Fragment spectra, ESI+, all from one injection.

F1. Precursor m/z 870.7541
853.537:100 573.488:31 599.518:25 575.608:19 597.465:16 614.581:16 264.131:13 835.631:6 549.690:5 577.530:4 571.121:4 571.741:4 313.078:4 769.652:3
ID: Tentative composition C55H100NO6+. Much of the strong signal is not assigned to this ion. Observed at 1528 s.

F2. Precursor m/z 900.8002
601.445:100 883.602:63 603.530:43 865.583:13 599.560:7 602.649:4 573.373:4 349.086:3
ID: Peaks explained: 603.530 C39H71O4+, 599.560 C37H75O5+. Tentative composition C57H106NO6+. Much of the strong signal is not assigned to this ion. Observed at 1467 s.

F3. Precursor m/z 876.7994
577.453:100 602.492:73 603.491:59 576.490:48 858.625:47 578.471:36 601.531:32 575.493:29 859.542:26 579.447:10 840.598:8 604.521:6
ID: Tentative composition C55H106NO6+. A better scan would help confirm this. Much of the strong signal is not assigned to this ion. Observed at 1551 s.

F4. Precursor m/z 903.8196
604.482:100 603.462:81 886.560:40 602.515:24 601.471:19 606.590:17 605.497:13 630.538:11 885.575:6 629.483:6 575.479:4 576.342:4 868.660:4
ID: Tentative composition C57H108NO6+. What was isolated is the M+1 isotope of that ion. Observed at 1494 s.

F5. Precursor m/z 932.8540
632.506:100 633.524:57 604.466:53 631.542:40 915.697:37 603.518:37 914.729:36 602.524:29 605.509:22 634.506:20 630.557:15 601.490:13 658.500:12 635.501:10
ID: Tentative composition C59H114NO6+. A better scan would help confirm this. Much of the strong signal is not assigned to this ion. Observed at 1504 s.

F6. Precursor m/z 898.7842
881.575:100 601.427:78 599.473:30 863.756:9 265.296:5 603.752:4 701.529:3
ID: Tentative composition C57H104NO6+. A better scan would help confirm this. Much of the strong signal is not assigned to this ion. Observed at 1500 s.

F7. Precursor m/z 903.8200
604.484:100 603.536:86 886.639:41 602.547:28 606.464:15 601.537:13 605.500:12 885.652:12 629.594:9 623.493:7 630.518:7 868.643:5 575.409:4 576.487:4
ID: Tentative composition C57H108NO6+. What was isolated is the M+1 isotope of that ion. Observed at 1558 s.

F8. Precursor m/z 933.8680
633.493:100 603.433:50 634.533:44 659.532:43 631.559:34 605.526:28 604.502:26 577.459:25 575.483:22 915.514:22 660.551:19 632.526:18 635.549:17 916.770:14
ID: Tentative composition C59H114NO6+. What was isolated is the M+1 isotope of that ion. Observed at 1553 s.

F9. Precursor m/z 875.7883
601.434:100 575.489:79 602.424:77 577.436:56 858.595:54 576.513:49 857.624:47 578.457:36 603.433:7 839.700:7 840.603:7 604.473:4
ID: Tentative composition C55H104NO6+. What was isolated is the M+1 isotope of that ion. Observed at 1557 s.

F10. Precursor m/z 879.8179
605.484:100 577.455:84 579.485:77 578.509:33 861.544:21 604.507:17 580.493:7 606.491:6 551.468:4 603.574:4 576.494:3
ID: Ion formula C55H108NO6+; adduct and structure open. What was isolated is the M+1 isotope of that ion. Observed at 1535 s.

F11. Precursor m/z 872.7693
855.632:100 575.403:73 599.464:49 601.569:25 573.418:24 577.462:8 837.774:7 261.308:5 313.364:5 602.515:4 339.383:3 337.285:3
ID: Tentative composition C55H102NO6+. Much of the strong signal is not assigned to this ion. Observed at 1549 s.

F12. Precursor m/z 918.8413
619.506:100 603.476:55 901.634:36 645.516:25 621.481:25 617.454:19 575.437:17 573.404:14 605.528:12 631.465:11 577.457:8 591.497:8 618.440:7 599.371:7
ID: Tentative composition C58H112NO6+. A better scan would help confirm this. Much of the strong signal is not assigned to this ion. Observed at 1541 s.

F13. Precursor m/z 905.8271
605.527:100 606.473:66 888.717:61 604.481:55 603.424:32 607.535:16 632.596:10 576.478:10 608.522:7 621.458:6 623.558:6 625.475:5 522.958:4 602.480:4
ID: Tentative composition C57H110NO6+. What was isolated is the M+1 isotope of that ion. Observed at 1473 s.

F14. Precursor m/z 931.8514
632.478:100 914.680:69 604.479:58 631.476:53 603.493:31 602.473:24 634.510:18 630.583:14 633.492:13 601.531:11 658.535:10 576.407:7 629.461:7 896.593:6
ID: Ion formula C59H112NO6+; adduct and structure open. What was isolated is the M+1 isotope of that ion. Observed at 1498 s.

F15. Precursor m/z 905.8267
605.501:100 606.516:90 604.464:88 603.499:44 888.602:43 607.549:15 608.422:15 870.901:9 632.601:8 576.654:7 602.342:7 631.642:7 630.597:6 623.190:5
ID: Tentative composition C57H110NO6+. What was isolated is the M+1 isotope of that ion. Confidence 0.56. Observed at 1478 s.

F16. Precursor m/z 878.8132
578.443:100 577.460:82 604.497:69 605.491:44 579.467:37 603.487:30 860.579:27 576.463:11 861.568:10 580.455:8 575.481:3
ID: Ion formula C55H108NO6+; adduct and structure open. A better scan would help confirm this. Much of the strong signal is not assigned to this ion. Observed at 1532 s.

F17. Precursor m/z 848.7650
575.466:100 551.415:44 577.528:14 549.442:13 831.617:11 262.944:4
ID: Tentative composition C53H102NO6+. Much of the strong signal is not assigned to this ion. Observed at 1474 s.

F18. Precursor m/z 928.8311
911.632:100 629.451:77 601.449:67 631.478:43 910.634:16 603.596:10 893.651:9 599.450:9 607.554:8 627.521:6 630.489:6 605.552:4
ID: Tentative composition C59H110NO6+. Much of the strong signal is not assigned to this ion. Observed at 1508 s.

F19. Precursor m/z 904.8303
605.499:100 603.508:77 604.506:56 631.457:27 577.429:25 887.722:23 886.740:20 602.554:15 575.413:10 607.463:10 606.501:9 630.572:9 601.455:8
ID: Tentative composition C57H110NO6+. A better scan would help confirm this. Much of the strong signal is not assigned to this ion. Observed at 1549 s.

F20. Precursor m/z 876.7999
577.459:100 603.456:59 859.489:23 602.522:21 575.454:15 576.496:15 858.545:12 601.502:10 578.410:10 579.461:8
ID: Tentative composition C55H106NO6+. A better scan would help confirm this. Much of the strong signal is not assigned to this ion. Observed at 1488 s.

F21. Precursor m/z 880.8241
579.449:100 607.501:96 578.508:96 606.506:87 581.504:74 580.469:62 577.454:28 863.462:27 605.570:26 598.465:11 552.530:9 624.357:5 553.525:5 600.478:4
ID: Tentative composition C55H108NO6+. What was isolated is the M+2 isotope of that ion. Observed at 1509 s.

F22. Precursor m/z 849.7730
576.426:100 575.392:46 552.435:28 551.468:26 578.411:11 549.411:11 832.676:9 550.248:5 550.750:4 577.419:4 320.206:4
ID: Tentative composition C53H102NO6+. What was isolated is the M+1 isotope of that ion. Observed at 1464 s.

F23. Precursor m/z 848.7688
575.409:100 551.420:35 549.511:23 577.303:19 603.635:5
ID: Ion formula C53H102NO6+; adduct and structure open. A better scan would help confirm this. Much of the strong signal is not assigned to this ion. Observed at 1540 s.

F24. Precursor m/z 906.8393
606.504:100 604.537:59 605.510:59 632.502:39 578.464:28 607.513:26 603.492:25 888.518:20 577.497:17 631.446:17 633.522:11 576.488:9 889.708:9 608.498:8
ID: Tentative composition C57H110NO6+. What was isolated is the M+2 isotope of that ion. Confidence 0.64. Observed at 1502 s.

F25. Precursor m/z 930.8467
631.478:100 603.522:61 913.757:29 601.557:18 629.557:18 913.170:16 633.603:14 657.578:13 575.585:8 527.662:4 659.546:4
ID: Assigned ions: 657.578 C43H77O4+, 601.557 C40H73O3+. Ion formula C59H112NO6+; adduct and structure open. Much of the strong signal is not assigned to this ion. Observed at 1497 s.

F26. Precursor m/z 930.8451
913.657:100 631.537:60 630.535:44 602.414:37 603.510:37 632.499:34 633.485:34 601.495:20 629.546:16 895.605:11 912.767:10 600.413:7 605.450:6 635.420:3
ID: Tentative composition C59H112NO6+. Much of the strong signal is not assigned to this ion. Observed at 1481 s.

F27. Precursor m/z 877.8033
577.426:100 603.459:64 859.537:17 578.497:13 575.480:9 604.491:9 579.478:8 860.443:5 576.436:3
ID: Tentative composition C55H106NO6+. What was isolated is the M+1 isotope of that ion. Observed at 1491 s.

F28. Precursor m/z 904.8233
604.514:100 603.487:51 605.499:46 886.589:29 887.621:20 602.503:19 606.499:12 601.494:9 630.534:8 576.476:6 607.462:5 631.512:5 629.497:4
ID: Tentative composition C57H108NO6+. What was isolated is the M+2 isotope of that ion. Observed at 1454 s.

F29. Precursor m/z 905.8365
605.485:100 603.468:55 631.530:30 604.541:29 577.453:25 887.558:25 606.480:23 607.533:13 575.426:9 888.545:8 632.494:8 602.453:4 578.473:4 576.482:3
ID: Tentative composition C57H110NO6+. What was isolated is the M+1 isotope of that ion. Observed at 1550 s.

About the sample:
Organism: Mus musculus
Mass spectrometer: LTQ-FT Thermo Scientific
Genotype: wild type
Method: phospholipid positive mode LC-MS, FT-ICR
Treatment: fasted, normal chow diet
Material: hepatocyte lipid droplets
Dataset: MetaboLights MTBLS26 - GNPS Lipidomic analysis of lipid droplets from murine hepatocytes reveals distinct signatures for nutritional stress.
Tags: murine
